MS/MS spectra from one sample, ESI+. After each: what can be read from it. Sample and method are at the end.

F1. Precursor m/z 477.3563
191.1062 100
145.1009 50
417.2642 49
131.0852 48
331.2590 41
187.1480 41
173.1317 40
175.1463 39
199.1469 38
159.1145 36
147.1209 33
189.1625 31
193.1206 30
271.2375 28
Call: Composition C29H49O5+; not identified further. tR 5.1 min.

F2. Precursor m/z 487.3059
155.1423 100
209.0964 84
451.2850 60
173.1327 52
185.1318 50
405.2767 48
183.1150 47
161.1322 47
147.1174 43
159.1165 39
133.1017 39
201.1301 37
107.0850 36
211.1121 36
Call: Ion formula probably C29H43O6+. A better scan would help confirm this. Estimated probability 0.79. tR 5.1 min.
Annotated peaks: 107.0850 C8H11+; 133.1017 C10H13+; 147.1174 C11H15+; 155.1423 C10H19O+; 159.1165 C12H15+; 161.1322 C12H17+; 173.1327 C13H17+; 185.1318 C14H17+; 209.0964 C15H13O+; 211.1121 C15H15O+; 405.2767 C28H37O2+ (loss of CH6O4); 451.2850 C29H39O4+ (loss of 2 H2O)

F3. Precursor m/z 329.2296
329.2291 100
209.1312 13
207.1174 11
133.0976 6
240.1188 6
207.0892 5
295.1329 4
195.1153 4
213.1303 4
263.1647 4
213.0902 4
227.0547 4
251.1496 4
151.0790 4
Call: Unassigned. tR 5.1 min.

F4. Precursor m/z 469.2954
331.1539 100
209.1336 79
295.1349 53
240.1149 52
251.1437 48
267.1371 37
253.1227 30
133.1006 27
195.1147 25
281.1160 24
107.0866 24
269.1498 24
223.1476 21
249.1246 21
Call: Ion formula probably C29H41O5+. Estimated probability 0.61. tR 5.1 min.
Annotated peaks: 133.1006 C10H13+; 223.1476 C17H19+; 240.1149 C16H16O2+•; 251.1437 C18H19O+; 253.1227 C17H17O2+; 267.1371 C18H19O2+; 281.1160 C18H17O3+; 331.1539 C19H23O5+

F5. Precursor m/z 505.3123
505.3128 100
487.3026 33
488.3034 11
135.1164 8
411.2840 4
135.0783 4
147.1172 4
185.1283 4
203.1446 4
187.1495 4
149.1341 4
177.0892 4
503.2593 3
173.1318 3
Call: Ion formula probably C27H46NaO7+. Class: Steroids and steroid derivatives. Estimated probability 0.84. tR 5.1 min.
Annotated peaks: 135.0783 C7H12NaO+; 135.1164 C10H15+; 147.1172 C11H15+; 173.1318 C13H17+; 177.0892 C9H14NaO2+; 487.3026 C27H44NaO6+ (loss of H2O); 505.3128 precursor

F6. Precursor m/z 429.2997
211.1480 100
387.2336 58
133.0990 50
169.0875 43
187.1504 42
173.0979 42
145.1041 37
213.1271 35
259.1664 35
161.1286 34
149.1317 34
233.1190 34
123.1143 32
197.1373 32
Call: Composition C27H41O4+; not identified further. Much of the strong signal is not assigned to this ion. tR 5.2 min.

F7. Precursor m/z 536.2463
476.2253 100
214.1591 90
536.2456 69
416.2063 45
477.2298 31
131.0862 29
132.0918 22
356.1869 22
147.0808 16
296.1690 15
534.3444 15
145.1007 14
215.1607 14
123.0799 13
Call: Precursor loses C2H4O2 to 476.2253. Fragments with one fitting formula: 145.1007 C11H13+, 131.0862 C10H11+. tR 5.3 min.

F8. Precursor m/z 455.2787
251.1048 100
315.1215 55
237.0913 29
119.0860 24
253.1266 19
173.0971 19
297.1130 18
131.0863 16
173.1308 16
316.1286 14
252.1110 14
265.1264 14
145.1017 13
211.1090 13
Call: Ion formula probably C28H39O5+. Estimated probability 0.81. tR 5.3 min.
Annotated peaks: 119.0860 C9H11+; 131.0863 C10H11+; 145.1017 C11H13+; 237.0913 C16H13O2+; 297.1130 C18H17O4+; 315.1215 C18H19O5+; 316.1286 C18H20O5+•

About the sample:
Source: Atta texana
Acquired on: maXis
Sample: setting: fungus garden layer B; material: fungus garden; extract: dichloromethane-methanol (2:1); method: C18 reversed phase LC, maXis Q-TOF, ESI positive
Dataset: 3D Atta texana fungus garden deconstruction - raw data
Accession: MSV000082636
